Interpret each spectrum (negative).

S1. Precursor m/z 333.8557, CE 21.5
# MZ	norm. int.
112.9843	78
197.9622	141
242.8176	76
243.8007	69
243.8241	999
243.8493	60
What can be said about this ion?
Reads as inorganic or metal-containing ion. A better scan would help confirm this. It comes off at 1712 s.

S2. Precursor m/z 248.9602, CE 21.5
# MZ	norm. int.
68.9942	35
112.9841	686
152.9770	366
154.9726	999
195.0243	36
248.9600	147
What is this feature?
Reads as inorganic or metal-containing ion. It comes off at 1713 s.

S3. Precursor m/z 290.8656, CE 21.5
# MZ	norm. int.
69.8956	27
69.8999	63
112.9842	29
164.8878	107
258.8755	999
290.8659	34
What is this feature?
Reads as inorganic or metal-containing ion. A better scan would help confirm this. It comes off at 1713 s.

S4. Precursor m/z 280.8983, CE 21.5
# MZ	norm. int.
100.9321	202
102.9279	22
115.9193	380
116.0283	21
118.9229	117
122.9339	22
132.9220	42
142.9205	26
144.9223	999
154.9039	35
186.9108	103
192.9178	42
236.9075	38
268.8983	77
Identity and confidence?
Reads as inorganic or metal-containing ion. It comes off at 1713 s.

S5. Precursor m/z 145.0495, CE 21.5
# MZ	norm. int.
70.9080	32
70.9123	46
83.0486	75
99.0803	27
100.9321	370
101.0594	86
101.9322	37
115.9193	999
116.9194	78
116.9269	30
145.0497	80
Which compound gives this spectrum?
Reads as inorganic or metal-containing ion. The spectrum may be mixed. It comes off at 1713 s.

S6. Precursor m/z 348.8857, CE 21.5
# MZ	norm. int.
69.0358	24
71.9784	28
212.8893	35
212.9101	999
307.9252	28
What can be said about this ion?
Reads as inorganic or metal-containing ion. A better scan would help confirm this. It comes off at 1713 s.

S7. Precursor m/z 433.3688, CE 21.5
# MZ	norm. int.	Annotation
192.9775	24
389.3777	45	C27H49O- (loss of CO2)
433.3685	999	C28H49O3- (precursor)
Annotation?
The ion is C28H49O3-. A better scan would help confirm this. It comes off at 1714 s.

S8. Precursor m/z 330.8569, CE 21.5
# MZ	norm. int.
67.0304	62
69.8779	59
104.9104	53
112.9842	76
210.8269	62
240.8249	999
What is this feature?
Reads as inorganic or metal-containing ion. It comes off at 1714 s.

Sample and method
Organism or sample type: Solanum lycopersicum
Acquired on: Thermo Q Exactive Plus Orbitrap
Run details: material: roots; strain: Moneymaker; extract: isopropanol/chloroform/methanol lipid extraction; method: C30 reversed phase, negative mode; treatment: hypoxia (48 h waterlogging); chromatography: Reversed phase; Thermo Accucore C30 (150 x 2.1mm,2.6um)
Study: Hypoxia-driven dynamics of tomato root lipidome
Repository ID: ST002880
